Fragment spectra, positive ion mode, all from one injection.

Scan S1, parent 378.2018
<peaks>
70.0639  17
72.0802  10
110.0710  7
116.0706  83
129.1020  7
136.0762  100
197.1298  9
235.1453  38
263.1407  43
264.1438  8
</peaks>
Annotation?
Fragments: 136.0762 C8H10NO+, 116.0706 C5H10NO2+. Tentatively Tyr-Val-Pro, CC(C)C(NC(=O)C(N)Cc1ccc(O)cc1)C(=O)N1CCCC1C(=O)O or a related isomer (C19H27N3O5, [M+H]+). tR 1.4 min.
Structure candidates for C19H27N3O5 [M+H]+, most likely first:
  Val-Tyr-Pro, CC(C)C(N)C(=O)NC(Cc1ccc(O)cc1)C(=O)N1CCCC1C(=O)O: 27%
  Tyr-Val-Pro, CC(C)C(NC(=O)C(N)Cc1ccc(O)cc1)C(=O)N1CCCC1C(=O)O: 20%
  other: 53%

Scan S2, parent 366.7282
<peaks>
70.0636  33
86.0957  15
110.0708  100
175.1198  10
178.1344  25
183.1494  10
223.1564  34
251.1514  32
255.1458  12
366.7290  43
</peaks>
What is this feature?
By mass alone: 110.0708 C5H8N3+. Often a marker: 110.0708 (histidine immonium); isomers are possible. Formula: undetermined. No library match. tR 3.4 min.

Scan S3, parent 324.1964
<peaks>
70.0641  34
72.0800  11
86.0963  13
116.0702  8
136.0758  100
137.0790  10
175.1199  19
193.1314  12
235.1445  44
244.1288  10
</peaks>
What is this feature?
By mass alone: 136.0758 C8H10NO+, 116.0702 C5H10NO2+, 86.0963 C5H12N+. Often a marker: 136.0758 (tyrosine immonium); isomers are possible. Formula: undetermined. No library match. tR 2.8 min.

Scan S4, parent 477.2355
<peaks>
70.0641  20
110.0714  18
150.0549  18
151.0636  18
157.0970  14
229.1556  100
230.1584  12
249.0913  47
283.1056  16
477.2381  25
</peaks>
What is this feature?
Main product ions: 229.1556 C11H21N2O3+, 110.0714 C5H8N3+. Likely formula C20H36N4O7S ([M+H]+, ion C20H37N4O7S+). tR 1.5 min.

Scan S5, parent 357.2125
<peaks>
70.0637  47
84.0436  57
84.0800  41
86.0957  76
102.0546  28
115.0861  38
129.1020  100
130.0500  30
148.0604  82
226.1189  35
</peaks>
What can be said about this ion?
Assigned ions: 148.0604 C5H10NO4+, 129.1020 C6H13N2O+. Likely formula C16H28N4O5 ([M+H]+, ion C16H29N4O5+). tR 3.2 min.

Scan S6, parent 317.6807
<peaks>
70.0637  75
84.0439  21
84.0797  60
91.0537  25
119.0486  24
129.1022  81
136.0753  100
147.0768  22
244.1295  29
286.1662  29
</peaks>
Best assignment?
By mass alone: 91.0537 C7H7+, 84.0439 C4H6NO+. Often a marker: 91.0537 (benzyl or tropylium), 84.0439 (glutamate or glutamine fragment); isomers are possible. Formula: undetermined. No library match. tR 1.5 min.

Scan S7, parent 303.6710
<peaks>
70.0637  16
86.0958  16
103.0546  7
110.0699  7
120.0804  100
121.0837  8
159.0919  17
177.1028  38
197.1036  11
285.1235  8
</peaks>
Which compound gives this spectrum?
By mass alone: 103.0546 C8H7+, 86.0958 C5H12N+. Often a marker: 86.0958 (leucine or isoleucine immonium); isomers are possible. Formula: undetermined. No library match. tR 3.4 min.

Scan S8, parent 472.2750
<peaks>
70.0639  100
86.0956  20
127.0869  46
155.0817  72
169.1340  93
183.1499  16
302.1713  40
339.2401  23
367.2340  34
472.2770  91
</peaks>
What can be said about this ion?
Likely formula C21H37N5O7 ([M+H]+, ion C21H38N5O7+). tR 3.0 min.
Structure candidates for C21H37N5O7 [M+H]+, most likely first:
  CC(C)CC(N)C(=O)NCC(=O)N1CCCC1C(=O)NC(C(=O)NC(CO)C(=O)O)C(C)C (in silico): 8%
  CCC(C)C(N)C(=O)NCC(=O)N1CCCC1C(=O)NC(C(=O)NC(CO)C(=O)O)C(C)C (in silico): 5%
  other: 87%

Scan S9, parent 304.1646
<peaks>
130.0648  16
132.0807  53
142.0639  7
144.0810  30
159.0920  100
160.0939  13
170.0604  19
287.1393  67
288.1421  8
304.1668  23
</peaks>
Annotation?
Neutral losses: NH3 to 287.1393. Main product ions: 287.1393 C16H19N2O3+, 159.0920 C10H11N2+, 132.0807 C9H10N+. [M+H]+ of C16H21N3O3; probably tryptophylvaline, CC(C)C(NC(=O)C(N)Cc1c[nH]c2ccccc12)C(=O)O or a near isomer. Class: Carboxylic acids and derivatives. tR 2.8 min.
Structure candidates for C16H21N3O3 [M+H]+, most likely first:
  tryptophylvaline, CC(C)C(NC(=O)C(N)Cc1c[nH]c2ccccc12)C(=O)O: 74%
  other: 26%

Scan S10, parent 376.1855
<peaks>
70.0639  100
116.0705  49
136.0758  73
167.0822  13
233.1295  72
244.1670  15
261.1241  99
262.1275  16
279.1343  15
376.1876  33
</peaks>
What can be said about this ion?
Main product ions: 279.1343 C14H19N2O4+, 261.1241 C14H17N2O3+, 233.1295 C13H17N2O2+, 167.0822 C8H11N2O2+, 136.0758 C8H10NO+, 116.0705 C5H10NO2+. Likely formula C19H25N3O5 ([M+H]+, ion C19H26N3O5+). tR 1.2 min.
Structure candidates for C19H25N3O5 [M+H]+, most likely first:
  Pro-Tyr-Pro, O=C(NC(Cc1ccc(O)cc1)C(=O)N1CCCC1C(=O)O)C1CCCN1: 46%
  Tyr-Pro-Pro, NC(Cc1ccc(O)cc1)C(=O)N1CCCC1C(=O)N1CCCC1C(=O)O: 6%
  other: 48%

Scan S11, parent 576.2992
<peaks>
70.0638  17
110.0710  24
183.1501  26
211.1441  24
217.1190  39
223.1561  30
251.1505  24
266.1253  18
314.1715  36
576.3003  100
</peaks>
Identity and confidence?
Ion formula probably C23H42N7O10+. The call may need more than this one scan. tR 2.9 min.

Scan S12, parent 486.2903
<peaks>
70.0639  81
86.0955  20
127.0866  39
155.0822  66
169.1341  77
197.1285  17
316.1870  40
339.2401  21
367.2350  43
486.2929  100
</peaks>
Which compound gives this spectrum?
Peaks explained: 367.2350 C18H31N4O4+, 316.1870 C14H26N3O5+, 169.1341 C9H17N2O+, 155.0822 C7H11N2O2+. Likely formula C22H39N5O7 ([M+H]+, ion C22H40N5O7+). tR 3.3 min.

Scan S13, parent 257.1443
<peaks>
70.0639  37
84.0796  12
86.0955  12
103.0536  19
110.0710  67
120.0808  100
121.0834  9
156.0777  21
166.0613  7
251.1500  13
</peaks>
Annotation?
By mass alone: 120.0808 C8H10N+, 110.0710 C5H8N3+. Often a marker: 120.0808 (phenylalanine immonium), 110.0710 (histidine immonium); isomers are possible. Formula: undetermined. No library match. tR 3.2 min.

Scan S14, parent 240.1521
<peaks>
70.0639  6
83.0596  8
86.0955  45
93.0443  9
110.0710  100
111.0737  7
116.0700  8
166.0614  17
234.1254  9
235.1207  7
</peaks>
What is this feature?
By mass alone: 110.0710 C5H8N3+, 93.0443 C5H5N2+. Often a marker: 110.0710 (histidine immonium); isomers are possible. Formula: undetermined. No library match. tR 1.9 min.

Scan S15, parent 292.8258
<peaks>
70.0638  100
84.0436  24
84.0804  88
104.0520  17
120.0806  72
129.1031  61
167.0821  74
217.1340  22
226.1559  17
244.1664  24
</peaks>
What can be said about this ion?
By mass alone: 84.0804 C5H10N+. Often a marker: 84.0804 (lysine or pipecolate immonium); isomers are possible. Formula: undetermined. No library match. tR 3.3 min.

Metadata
Organism: Burkholderia
MS platform: impact
Extract: solid-phase extraction
Strain: Burkholderia cenocepacia J2315
Medium: LB
Time: 24 h
Data set: Burkholderia trimethoprim LB
Keywords: Burkholderia, Trimethoprim
Accession: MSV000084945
